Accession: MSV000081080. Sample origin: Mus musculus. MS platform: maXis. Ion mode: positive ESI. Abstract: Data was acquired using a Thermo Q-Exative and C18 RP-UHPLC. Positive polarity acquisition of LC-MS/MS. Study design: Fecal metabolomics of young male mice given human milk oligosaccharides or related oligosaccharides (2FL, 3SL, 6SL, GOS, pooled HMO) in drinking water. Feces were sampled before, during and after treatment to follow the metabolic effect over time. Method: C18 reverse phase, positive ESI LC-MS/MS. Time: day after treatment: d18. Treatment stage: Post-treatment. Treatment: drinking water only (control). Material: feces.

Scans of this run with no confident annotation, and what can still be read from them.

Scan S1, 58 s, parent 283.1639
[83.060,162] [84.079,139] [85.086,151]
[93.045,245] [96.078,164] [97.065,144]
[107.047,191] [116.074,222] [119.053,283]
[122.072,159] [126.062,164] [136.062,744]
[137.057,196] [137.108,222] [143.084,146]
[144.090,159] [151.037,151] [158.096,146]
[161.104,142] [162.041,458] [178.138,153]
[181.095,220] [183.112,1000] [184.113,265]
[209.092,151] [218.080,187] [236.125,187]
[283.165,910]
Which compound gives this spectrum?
Low-mass fragments fit 137.108 C8H13N2+, 84.079 C5H10N+, 83.060 C4H7N2+. Formula: undetermined. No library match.

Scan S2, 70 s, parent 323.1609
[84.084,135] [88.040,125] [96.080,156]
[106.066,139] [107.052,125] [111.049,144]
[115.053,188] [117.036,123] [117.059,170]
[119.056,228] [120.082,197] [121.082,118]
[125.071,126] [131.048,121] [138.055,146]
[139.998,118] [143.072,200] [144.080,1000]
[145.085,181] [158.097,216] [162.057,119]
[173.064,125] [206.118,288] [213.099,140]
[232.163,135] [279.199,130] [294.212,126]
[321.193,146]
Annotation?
Ion formula probably C16H23N2O5+. A better scan would help confirm this.
Fragment ions: m/z 206.118 C12H16NO2+ loss of C4H7NO3; m/z 158.097 C11H12N+ loss of C5H11NO5; m/z 144.080 C10H10N+ loss of C6H13NO5; m/z 138.055 C7H8NO2+ loss of C9H15NO3; m/z 131.048 C9H7O+ loss of C7H16N2O4; m/z 125.071 C6H9N2O+ loss of C10H14O4; m/z 115.053 C9H7+; m/z 96.080 C6H10N+; m/z 88.040 C3H6NO2+

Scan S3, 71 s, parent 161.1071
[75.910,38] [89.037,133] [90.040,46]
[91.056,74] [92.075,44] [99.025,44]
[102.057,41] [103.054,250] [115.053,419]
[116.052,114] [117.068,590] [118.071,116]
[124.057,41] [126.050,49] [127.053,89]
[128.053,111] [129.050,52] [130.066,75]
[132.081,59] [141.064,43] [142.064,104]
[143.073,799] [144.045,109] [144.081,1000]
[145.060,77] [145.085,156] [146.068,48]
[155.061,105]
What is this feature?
[M+H]+ of C10H12N2, probably Tryptamine, NCCc1c[nH]c2ccccc12. Likely class: Indoles and derivatives.
Chance of each structure for C10H12N2 [M+H]+: Tryptamine, NCCc1c[nH]c2ccccc12, p=80%; not listed, p=20%
Fragment ions: m/z 144.081 C10H10N+ loss of NH3; m/z 132.081 C9H10N+ loss of CH3N; m/z 115.053 C9H7+ loss of CH6N2; m/z 103.054 C8H7+ loss of C2H6N2; m/z 89.037 C7H5+ loss of C3H8N2

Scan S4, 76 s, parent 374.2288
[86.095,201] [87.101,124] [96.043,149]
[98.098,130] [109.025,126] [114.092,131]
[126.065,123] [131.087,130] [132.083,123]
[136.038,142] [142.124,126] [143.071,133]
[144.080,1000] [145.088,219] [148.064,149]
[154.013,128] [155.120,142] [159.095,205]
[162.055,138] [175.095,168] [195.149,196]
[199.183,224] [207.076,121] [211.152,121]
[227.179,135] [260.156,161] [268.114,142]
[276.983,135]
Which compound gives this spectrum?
Low-mass fragments fit 154.013 C6H4NO4+, 142.124 C8H16NO+, 86.095 C5H12N+. Commonly read as 86.095 (leucine or isoleucine immonium), though other structures fit. Formula: undetermined. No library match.

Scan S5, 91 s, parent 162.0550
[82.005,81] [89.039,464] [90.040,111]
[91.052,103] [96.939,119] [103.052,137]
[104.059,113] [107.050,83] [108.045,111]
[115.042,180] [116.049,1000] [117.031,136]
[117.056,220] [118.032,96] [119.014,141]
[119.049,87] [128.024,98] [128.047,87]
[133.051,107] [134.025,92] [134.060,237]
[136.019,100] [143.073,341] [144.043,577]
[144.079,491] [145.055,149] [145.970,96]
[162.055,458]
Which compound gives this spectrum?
C9H8NO2+; most likely C9H7NO2 as [M+H]+. No structure assigned. A better scan would help confirm this.
Fragment ions: m/z 162.055 C9H8NO2+ (precursor); m/z 144.043 C9H6NO+ loss of H2O; m/z 134.060 C8H8NO+ loss of CO; m/z 119.049 C8H7O+ loss of HNCO; m/z 116.049 C8H6N+ loss of CH2O2; m/z 108.045 C6H6NO+ loss of C3H2O; m/z 89.039 C7H5+ loss of C2H3NO2

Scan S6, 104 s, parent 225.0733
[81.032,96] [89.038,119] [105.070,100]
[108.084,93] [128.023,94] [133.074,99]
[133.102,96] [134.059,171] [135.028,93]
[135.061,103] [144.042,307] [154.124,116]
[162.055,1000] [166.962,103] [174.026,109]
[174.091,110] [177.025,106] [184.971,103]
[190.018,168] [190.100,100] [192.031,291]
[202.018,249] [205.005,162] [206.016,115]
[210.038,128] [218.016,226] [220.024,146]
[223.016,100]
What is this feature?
Low-mass fragments fit 89.038 C7H5+. Formula: undetermined. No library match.

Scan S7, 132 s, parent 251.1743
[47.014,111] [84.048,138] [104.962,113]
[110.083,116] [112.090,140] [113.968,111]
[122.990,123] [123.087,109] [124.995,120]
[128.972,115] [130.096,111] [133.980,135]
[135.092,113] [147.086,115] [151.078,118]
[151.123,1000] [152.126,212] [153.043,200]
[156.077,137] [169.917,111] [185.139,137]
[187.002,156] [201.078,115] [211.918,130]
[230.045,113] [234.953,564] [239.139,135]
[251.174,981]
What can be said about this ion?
Low-mass fragments fit 151.123 C9H15N2+. Formula: undetermined. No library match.

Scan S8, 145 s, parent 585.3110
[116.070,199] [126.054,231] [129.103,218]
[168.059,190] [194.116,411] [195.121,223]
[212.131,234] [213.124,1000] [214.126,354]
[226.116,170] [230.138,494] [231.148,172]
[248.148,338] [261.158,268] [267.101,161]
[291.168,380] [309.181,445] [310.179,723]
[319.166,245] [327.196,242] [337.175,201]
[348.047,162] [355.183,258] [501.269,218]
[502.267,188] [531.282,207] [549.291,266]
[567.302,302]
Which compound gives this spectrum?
C27H45N4O10+; most likely C27H44N4O10 as [M+H]+. No structure assigned. Likely class: Carboxylic acids and derivatives.
Chance of each structure for C27H44N4O10 [M+H]+: CC(C)CC(NCC(=O)C(O)C(O)C(O)CO)C(=O)N1CCCC1C(=O)N1CCCC1C(=O)N1CCCC1C(=O)O (in silico), p=15%; CCC(C)C(NCC(=O)C(O)C(O)C(O)CO)C(=O)N1CCCC1C(=O)N1CCCC1C(=O)N1CCCC1C(=O)O (in silico), p=5%; not listed, p=80%
Fragment ions: m/z 567.302 C27H43N4O9+ loss of H2O; m/z 549.291 C27H41N4O8+ loss of 2 H2O; m/z 531.282 C27H39N4O7+ loss of 3 H2O; m/z 337.175 C17H25N2O5+; m/z 327.196 C21H27O3+; m/z 310.179 C20H24NO2+; m/z 309.181 C16H25N2O4+; m/z 291.168 C16H23N2O3+; m/z 267.101 C17H15O3+; m/z 261.158 C15H21N2O2+; m/z 248.148 C11H22NO5+; m/z 231.148 C14H19N2O+; m/z 230.138 C11H20NO4+; m/z 226.116 C10H16N3O3+; m/z 213.124 C10H17N2O3+; m/z 129.103 C6H13N2O+; m/z 126.054 C6H8NO2+; m/z 116.070 C5H10NO2+
